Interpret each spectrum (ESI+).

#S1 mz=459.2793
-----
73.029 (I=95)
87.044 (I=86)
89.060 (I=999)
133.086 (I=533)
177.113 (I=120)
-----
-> [M+H]+ of C20H42O11; best candidate, uncertain: decaethylene glycol, OCCOCCOCCOCCOCCOCCOCCOCCOCCOCCO. Likely class: Organooxygen compounds. Observed at 0.7 min.
Ranked candidates for C20H42O11 [M+H]+: 0.67 decaethylene glycol, OCCOCCOCCOCCOCCOCCOCCOCCOCCOCCO | 0.33 none of these
Peaks: m/z 73.029 C3H5O2+ | m/z 87.044 C4H7O2+ | m/z 89.060 C4H9O2+ | m/z 133.086 C6H13O3+ | m/z 177.113 C8H17O4+

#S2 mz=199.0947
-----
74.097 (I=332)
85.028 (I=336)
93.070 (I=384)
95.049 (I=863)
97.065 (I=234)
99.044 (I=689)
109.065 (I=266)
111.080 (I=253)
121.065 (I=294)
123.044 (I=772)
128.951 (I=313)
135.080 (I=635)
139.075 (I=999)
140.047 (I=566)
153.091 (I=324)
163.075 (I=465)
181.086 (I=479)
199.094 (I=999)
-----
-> Low-mass fragments fit 135.080 C9H11O+, 123.044 C7H7O2+, 121.065 C8H9O+, 111.080 C7H11O+, 109.065 C7H9O+, 99.044 C5H7O2+, 97.065 C6H9O+, 95.049 C6H7O+, 93.070 C7H9+, 85.028 C4H5O2+. No confident formula. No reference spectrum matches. Observed at 0.7 min.

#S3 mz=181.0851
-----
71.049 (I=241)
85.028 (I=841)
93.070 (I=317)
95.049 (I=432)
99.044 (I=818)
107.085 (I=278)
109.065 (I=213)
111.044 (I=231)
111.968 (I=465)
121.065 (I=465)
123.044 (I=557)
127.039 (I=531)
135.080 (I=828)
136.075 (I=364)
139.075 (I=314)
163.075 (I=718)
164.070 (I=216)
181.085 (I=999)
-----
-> Precursor loses H2O to 163.075, C2H2O to 139.075, CH2O2 to 135.080, C2H4O2 to 121.065. Formula candidates: C10H13O3+, score 0.87. Top candidate: [M+H]+ of C10H12O3. Assuming C10H13O3+: fragment formulas: 163.075 C10H11O2+, 139.075 C8H11O2+, 135.080 C9H11O+, 127.039 C6H7O3+, 123.044 C7H7O2+, 121.065 C8H9O+, 111.044 C6H7O2+, 109.065 C7H9O+, 107.085 C8H11+, 99.044 C5H7O2+, 95.049 C6H7O+, 93.070 C7H9+, 85.028 C4H5O2+, 71.049 C4H7O+. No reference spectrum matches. Observed at 0.8 min.

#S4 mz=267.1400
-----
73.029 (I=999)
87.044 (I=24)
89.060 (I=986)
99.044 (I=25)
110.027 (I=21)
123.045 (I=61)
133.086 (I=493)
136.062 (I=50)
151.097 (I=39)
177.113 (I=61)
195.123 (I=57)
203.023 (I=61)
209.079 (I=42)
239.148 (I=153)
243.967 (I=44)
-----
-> Low-mass fragments fit 136.062 C5H6N5+, 123.045 C7H7O2+, 89.060 C4H9O2+, 73.029 C3H5O2+. No confident formula. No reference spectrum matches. Observed at 0.8 min.

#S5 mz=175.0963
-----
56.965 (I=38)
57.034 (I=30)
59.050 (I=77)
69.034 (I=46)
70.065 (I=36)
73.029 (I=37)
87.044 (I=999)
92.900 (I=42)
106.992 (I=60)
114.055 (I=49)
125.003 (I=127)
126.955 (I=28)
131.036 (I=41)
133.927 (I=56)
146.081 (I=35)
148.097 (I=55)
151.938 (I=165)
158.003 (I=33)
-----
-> Likely formula C8H14O4 ([M+H]+, ion C8H15O4+). Observed at 0.8 min.
Ranked candidates for C8H14O4 [M+H]+: 0.35 Fructone, CCOC(=O)CC1(C)OCCO1 | 0.13 propyl 1,4-dioxane-2-carboxylate, CCCOC(=O)C1COCCO1 | 0.04 propan-2-yl 1,4-dioxane-2-carboxylate, CC(C)OC(=O)C1COCCO1 | 0.48 none of these
Peaks: m/z 59.050 C3H7O+ loss of C5H8O3 | m/z 69.034 C4H5O+ loss of C4H10O3 | m/z 87.044 C4H7O2+ loss of C4H8O2

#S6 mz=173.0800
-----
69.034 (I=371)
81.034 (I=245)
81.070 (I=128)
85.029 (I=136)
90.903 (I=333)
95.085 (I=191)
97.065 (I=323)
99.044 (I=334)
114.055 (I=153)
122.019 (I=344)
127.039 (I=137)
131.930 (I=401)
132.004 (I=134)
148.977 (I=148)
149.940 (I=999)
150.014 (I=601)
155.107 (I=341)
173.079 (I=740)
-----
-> Precursor loses C2H6O to 127.039. Low-mass fragments fit 127.039 C6H7O3+, 114.055 C5H8NO2+, 99.044 C5H7O2+, 97.065 C6H9O+, 95.085 C7H11+, 85.029 C4H5O2+, 81.070 C6H9+, 81.034 C5H5O+, 69.034 C4H5O+. No confident formula. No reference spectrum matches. Observed at 0.8 min.

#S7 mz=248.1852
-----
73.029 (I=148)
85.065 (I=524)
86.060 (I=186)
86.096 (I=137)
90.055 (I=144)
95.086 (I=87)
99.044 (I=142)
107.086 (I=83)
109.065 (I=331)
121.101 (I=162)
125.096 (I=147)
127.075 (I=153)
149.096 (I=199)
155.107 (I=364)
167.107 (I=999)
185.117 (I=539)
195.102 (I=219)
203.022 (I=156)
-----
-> Likely formula C12H22O4 ([M+NH4]+, ion C12H26NO4+). Observed at 0.8 min.
Peaks: m/z 73.029 C3H5O2+ loss of C9H21NO2 | m/z 85.065 C5H9O+ loss of C7H17NO3 | m/z 95.086 C7H11+ loss of C5H15NO4 | m/z 99.044 C5H7O2+ loss of C7H19NO2 | m/z 107.086 C8H11+ loss of C4H15NO4 | m/z 109.065 C7H9O+ loss of C5H17NO3 | m/z 121.101 C9H13+ loss of C3H13NO4 | m/z 125.096 C8H13O+ loss of C4H13NO3 | m/z 127.075 C7H11O2+ loss of C5H15NO2 | m/z 149.096 C10H13O+ loss of C2H13NO3 | m/z 155.107 C9H15O2+ loss of C3H11NO2 | m/z 167.107 C10H15O2+ loss of C2H11NO2 | m/z 185.117 C10H17O3+ loss of C2H9NO

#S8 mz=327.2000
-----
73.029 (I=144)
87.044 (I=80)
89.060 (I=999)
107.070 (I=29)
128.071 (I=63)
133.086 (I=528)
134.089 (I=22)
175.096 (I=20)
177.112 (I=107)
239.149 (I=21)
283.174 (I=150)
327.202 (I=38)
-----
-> Likely heptaethylene glycol, OCCOCCOCCOCCOCCOCCOCCO (C14H30O8, [M+H]+). Likely class: Organooxygen compounds. Observed at 0.8 min.
Ranked candidates for C14H30O8 [M+H]+: 0.74 heptaethylene glycol, OCCOCCOCCOCCOCCOCCOCCO | 0.26 none of these
Peaks: m/z 73.029 C3H5O2+ | m/z 87.044 C4H7O2+ | m/z 89.060 C4H9O2+ | m/z 133.086 C6H13O3+ loss of C8H18O5 | m/z 177.112 C8H17O4+ loss of C6H14O4 | m/z 283.174 C12H27O7+ loss of C2H4O | m/z 327.202 C14H31O8+ precursor

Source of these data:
Source given for the study: environmental samples
MS platform: Q Exactive
Preparation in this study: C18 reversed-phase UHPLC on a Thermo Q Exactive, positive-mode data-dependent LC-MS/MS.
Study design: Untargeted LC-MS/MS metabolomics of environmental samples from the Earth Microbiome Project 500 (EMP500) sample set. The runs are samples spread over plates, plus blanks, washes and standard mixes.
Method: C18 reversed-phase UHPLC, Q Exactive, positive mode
Title: EMP 500 Metabolomics
Tags: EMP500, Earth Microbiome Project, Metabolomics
